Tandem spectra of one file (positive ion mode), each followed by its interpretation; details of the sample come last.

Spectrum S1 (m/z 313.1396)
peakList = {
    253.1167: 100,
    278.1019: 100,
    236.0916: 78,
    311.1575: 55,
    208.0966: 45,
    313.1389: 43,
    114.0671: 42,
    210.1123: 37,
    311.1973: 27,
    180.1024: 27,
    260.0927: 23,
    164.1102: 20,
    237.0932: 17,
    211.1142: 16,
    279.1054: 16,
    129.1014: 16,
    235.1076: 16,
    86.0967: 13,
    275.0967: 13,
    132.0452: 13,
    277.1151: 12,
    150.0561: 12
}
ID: Ion formula probably C14H21N2O6+. This scan alone may not settle the call. It comes off at 2.3 min.

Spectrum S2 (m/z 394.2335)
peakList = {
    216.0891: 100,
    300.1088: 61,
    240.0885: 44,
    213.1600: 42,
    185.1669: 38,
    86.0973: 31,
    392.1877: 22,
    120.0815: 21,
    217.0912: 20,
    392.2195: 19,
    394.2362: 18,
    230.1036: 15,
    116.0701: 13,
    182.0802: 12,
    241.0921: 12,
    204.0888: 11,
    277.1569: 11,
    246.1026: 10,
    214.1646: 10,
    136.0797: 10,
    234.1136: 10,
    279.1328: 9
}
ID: Likely formula C20H31N3O5 ([M+H]+, ion C20H32N3O5+). This scan alone may not settle the call. Estimated probability 0.88. It comes off at 2.3 min.
Fragment ions: 394.2362 = C20H32N3O5+ precursor; 277.1569 = C15H21N2O3+ (loss of C5H11NO2); 246.1026 = C13H14N2O3+•; 240.0885 = C11H14NO5+ (loss of C9H18N2); 234.1136 = C13H16NO3+ (loss of C7H16N2O2); 230.1036 = C10H16NO5+ (loss of C10H16N2); 216.0891 = C12H12N2O2+•; 213.1600 = C11H21N2O2+ (loss of C9H11NO3); 204.0888 = C8H14NO5+ (loss of C12H18N2); 120.0815 = C8H10N+; 86.0973 = C5H12N+

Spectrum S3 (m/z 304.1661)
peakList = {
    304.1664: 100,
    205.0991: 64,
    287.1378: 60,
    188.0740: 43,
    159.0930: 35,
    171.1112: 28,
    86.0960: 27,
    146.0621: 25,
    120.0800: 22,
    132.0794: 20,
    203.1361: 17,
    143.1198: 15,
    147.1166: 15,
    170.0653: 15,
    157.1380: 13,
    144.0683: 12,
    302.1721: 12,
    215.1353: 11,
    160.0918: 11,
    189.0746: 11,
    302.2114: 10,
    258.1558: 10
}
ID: Likely Val-trp, CC(C)C(N)C(=O)NC(Cc1c[nH]c2ccccc12)C(=O)O or a close isomer (C16H21N3O3, [M+H]+). It comes off at 2.3 min.

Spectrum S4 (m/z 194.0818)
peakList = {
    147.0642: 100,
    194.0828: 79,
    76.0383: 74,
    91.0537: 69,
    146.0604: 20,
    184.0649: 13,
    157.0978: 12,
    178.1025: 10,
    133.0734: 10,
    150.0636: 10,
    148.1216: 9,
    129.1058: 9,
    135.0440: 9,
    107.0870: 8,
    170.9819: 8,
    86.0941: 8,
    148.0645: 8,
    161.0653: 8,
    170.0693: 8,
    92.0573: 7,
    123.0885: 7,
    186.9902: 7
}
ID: Ion formula probably C10H12NO3+. It comes off at 2.3 min.

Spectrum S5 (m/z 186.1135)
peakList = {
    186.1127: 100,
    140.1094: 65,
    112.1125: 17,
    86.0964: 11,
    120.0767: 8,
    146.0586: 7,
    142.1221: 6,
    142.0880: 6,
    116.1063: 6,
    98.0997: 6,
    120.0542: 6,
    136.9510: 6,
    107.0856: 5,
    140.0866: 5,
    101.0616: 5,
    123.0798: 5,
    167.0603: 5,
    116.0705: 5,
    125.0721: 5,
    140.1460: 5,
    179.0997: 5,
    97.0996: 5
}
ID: Ion formula probably C9H16NO3+. It comes off at 2.4 min.

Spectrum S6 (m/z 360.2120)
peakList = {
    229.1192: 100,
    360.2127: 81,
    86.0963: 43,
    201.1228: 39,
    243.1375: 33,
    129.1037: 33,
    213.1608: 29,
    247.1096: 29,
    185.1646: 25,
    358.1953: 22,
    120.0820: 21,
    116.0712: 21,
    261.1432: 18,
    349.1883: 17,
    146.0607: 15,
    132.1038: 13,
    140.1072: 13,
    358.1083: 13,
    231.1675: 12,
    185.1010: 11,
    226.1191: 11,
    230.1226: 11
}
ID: Likely formula C16H29N3O6 ([M+H]+, ion C16H30N3O6+). This scan alone may not settle the call. Estimated probability 0.85. It comes off at 2.4 min.
Fragment ions: 360.2127 = C16H30N3O6+ precursor; 247.1096 = C13H15N2O3+ (loss of C3H15NO3); 243.1375 = C14H17N3O+•; 229.1192 = C10H17N2O4+ (loss of C6H13NO2); 226.1191 = C10H16N3O3+ (loss of C6H14O3); 213.1608 = C11H21N2O2+ (loss of C5H9NO4); 146.0607 = C9H8NO+; 140.1072 = C8H14NO+; 129.1037 = C6H13N2O+; 120.0820 = C8H10N+; 116.0712 = C5H10NO2+; 86.0963 = C5H12N+

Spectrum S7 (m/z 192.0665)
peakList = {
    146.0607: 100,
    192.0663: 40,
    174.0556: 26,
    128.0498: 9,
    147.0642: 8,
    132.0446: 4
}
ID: [M+H]+ of C10H9NO3, probably (2-oxo-2,3-dihydro-1H-indol-3-yl)acetic acid, O=C(O)CC1C(O)=Nc2ccccc21. Likely class: Indoles and derivatives. Estimated probability 0.78. It comes off at 2.4 min.
Structure candidates for C10H9NO3 [M+H]+, most likely first: (2-oxo-2,3-dihydro-1H-indol-3-yl)acetic acid, O=C(O)CC1C(O)=Nc2ccccc21 0.78; 4-hydroxy-1,2-dihydroquinoline-2-carboxylic acid, O=C(O)C1C=C(O)c2ccccc2N1 0.03; not listed 0.19
Fragment ions: 192.0663 = C10H10NO3+ precursor; 174.0556 = C10H8NO2+ (loss of H2O); 146.0607 = C9H8NO+ (loss of CH2O2); 132.0446 = C8H6NO+ (loss of C2H4O2); 128.0498 = C9H6N+ (loss of CH2O2 + H2O)

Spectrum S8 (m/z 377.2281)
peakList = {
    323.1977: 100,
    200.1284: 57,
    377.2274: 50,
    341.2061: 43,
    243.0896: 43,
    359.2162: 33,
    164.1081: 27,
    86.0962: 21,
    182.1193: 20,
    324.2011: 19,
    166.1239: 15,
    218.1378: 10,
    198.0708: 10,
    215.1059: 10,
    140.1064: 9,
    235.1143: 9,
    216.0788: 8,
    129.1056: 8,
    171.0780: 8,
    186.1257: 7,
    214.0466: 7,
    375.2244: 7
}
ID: Likely formula C17H32N2O7 ([M+H]+, ion C17H33N2O7+). This scan alone may not settle the call. Estimated probability 0.74. It comes off at 2.4 min.
Fragment ions: 377.2274 = C17H33N2O7+ precursor; 323.1977 = C17H27N2O4+ (loss of 3 H2O); 200.1284 = C10H18NO3+ (loss of C7H15NO4); 182.1193 = C10H16NO2+ (loss of C7H17NO5); 171.0780 = C7H11N2O3+; 166.1239 = C10H16NO+; 164.1081 = C10H14NO+; 86.0962 = C5H12N+

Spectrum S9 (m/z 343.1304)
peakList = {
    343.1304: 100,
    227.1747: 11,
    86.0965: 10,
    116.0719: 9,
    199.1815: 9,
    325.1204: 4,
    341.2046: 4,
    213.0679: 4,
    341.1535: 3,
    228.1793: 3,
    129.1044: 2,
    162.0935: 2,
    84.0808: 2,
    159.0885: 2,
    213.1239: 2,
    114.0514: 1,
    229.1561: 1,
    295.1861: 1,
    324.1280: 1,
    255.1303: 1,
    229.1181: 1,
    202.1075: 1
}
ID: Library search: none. Candidate ion formulas, none certain: C13H24N2NaO5S+, score 0.11. Precursor loses H2O to 325.1204. Fragments with one fitting formula: 116.0719 C5H10NO2+, 86.0965 C5H12N+, 84.0808 C5H10N+. Often a marker: 86.0965 (leucine or isoleucine immonium), 84.0808 (lysine or pipecolate immonium); isomers are possible. It comes off at 2.5 min.

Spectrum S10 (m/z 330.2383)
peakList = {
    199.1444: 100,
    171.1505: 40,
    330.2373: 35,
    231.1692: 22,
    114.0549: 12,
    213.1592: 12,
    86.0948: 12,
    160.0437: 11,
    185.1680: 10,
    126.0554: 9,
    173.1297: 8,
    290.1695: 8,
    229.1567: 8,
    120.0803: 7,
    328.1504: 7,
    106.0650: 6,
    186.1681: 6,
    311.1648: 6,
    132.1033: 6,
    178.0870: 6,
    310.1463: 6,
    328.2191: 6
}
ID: Ion formula probably C16H32N3O4+. Estimated probability 0.60. It comes off at 2.5 min.
Fragment ions: 330.2373 = C16H32N3O4+ precursor; 229.1567 = C11H21N2O3+ (loss of C5H11NO); 199.1444 = C10H19N2O2+ (loss of C6H13NO2); 178.0870 = C10H12NO2+ (loss of C6H20N2O2); 173.1297 = C8H17N2O2+ (loss of C8H15NO2); 171.1505 = C9H19N2O+ (loss of C7H13NO3); 132.1033 = C6H14NO2+ (loss of C10H18N2O2); 126.0554 = C6H8NO2+; 114.0549 = C5H8NO2+; 106.0650 = C7H8N+

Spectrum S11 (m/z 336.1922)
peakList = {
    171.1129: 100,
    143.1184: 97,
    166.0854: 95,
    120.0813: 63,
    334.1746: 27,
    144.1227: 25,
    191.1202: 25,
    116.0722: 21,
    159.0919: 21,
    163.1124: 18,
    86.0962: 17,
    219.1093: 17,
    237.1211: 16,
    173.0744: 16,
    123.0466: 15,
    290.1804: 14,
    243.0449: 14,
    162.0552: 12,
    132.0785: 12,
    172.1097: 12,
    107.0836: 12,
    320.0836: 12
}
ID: Likely formula C17H25N3O4 ([M+H]+, ion C17H26N3O4+). Estimated probability 0.88. It comes off at 2.5 min.
Structure candidates for C17H25N3O4 [M+H]+, most likely first: Gly-Leu-Phe, CC(C)CC(NC(=O)CN)C(=O)NC(Cc1ccccc1)C(=O)O 0.28; Ala-Val-Phe, CC(N)C(=O)NC(C(=O)NC(Cc1ccccc1)C(=O)O)C(C)C 0.11; Gly-Ile-Phe, CCC(C)C(NC(=O)CN)C(=O)NC(Cc1ccccc1)C(=O)O 0.06; Val-Ala-Phe, CC(NC(=O)C(N)C(C)C)C(=O)NC(Cc1ccccc1)C(=O)O 0.05; Leu-Gly-Phe, CC(C)CC(N)C(=O)NCC(=O)NC(Cc1ccccc1)C(=O)O 0.04; not listed 0.46
Fragment ions: 172.1097 = C7H14N3O2+ (loss of C10H12O2); 171.1129 = C8H15N2O2+ (loss of C9H11NO2); 163.1124 = C11H15O+ (loss of C6H11N3O3); 162.0552 = C9H8NO2+ (loss of C8H18N2O2); 159.0919 = C10H11N2+ (loss of C7H15NO4); 143.1184 = C7H15N2O+ (loss of C10H11NO3); 120.0813 = C8H10N+; 86.0962 = C5H12N+

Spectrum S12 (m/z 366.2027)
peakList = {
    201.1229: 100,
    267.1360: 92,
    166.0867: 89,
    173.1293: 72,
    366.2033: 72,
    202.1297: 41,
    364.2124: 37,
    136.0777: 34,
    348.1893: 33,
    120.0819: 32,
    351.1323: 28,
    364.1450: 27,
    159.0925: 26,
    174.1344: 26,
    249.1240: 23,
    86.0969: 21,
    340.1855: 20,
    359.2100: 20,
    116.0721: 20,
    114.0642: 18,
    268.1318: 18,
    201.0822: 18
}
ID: Likely formula C18H27N3O5 ([M+H]+, ion C18H28N3O5+). It comes off at 2.5 min.

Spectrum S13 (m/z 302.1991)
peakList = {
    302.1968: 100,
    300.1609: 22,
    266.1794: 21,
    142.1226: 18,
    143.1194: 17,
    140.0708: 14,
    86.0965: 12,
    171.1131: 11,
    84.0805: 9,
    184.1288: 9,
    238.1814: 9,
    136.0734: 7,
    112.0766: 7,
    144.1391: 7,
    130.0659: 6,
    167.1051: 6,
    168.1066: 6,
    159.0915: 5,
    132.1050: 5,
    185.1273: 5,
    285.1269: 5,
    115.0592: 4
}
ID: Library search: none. Formula: undetermined. Precursor loses 2 H2O to 266.1794. Fragments with one fitting formula: 159.0915 C10H11N2+, 144.1391 C8H18NO+, 143.1194 C7H15N2O+, 112.0766 C6H10NO+, 86.0965 C5H12N+, 84.0805 C5H10N+. Often a marker: 159.0915 (tryptophan immonium), 86.0965 (leucine or isoleucine immonium), 84.0805 (lysine or pipecolate immonium); isomers are possible. It comes off at 2.5 min.

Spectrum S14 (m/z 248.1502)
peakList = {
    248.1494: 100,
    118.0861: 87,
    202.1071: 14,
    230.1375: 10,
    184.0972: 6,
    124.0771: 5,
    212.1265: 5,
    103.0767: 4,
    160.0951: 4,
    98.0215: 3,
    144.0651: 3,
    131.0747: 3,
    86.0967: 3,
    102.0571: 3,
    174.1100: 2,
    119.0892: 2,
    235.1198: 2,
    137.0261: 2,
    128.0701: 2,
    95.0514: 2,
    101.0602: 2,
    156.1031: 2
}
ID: Ion formula probably C11H22NO5+. This scan alone may not settle the call. Estimated probability 0.81. It comes off at 2.5 min.
Fragment ions: 248.1494 = C11H22NO5+ precursor; 184.0972 = C9H14NO3+ (loss of C2H8O2); 124.0771 = C7H10NO+ (loss of C4H12O4); 118.0861 = C5H12NO2+ (loss of C6H10O3); 103.0767 = C5H11O2+ (loss of C6H11NO3)

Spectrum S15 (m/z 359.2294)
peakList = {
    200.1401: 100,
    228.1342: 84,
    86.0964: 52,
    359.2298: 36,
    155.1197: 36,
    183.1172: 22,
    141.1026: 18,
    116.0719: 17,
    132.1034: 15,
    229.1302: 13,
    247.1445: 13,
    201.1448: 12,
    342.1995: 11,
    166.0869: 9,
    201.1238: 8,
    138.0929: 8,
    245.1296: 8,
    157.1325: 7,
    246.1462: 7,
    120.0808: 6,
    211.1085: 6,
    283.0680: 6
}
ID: [M+H]+ of C16H30N4O5; a weak lead is Asn-Leu-Ile, CCC(C)C(NC(=O)C(CC(C)C)NC(=O)C(N)CC(N)=O)C(=O)O or something close to it. Likely class: Polypeptides. Estimated probability 0.51. It comes off at 2.5 min.
Fragment ions: 359.2298 = C16H31N4O5+ precursor; 247.1445 = C14H19N2O2+ (loss of C2H12N2O3); 246.1462 = C10H20N3O4+ (loss of C6H11NO); 245.1296 = C14H17N2O2+ (loss of C2H14N2O3); 229.1302 = C9H17N4O3+ (loss of C7H14O2); 228.1342 = C10H18N3O3+ (loss of C6H13NO2); 211.1085 = C10H15N2O3+ (loss of C6H16N2O2); 201.1238 = C9H17N2O3+ (loss of C7H14N2O2); 200.1401 = C9H18N3O2+ (loss of C7H13NO3); 183.1172 = C14H15+ (loss of C2H16N4O5); 166.0869 = C9H12NO2+ (loss of C7H19N3O3); 141.1026 = C7H13N2O+; 138.0929 = C8H12NO+; 132.1034 = C6H14NO2+; 120.0808 = C8H10N+; 116.0719 = C5H10NO2+; 86.0964 = C5H12N+

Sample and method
Source: Mus musculus
MS platform: maXis
Study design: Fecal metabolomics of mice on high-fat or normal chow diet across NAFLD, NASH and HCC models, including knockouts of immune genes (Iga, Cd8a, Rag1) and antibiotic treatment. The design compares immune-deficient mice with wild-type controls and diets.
Sample: antibiotics: none; method: reverse phase C18, ESI positive, maXis Impact HD; strain: FVB; treatment: normal chow diet; material: feces; time: 5 months; extract: ethanol-water (9:1); health: FVB none
Project: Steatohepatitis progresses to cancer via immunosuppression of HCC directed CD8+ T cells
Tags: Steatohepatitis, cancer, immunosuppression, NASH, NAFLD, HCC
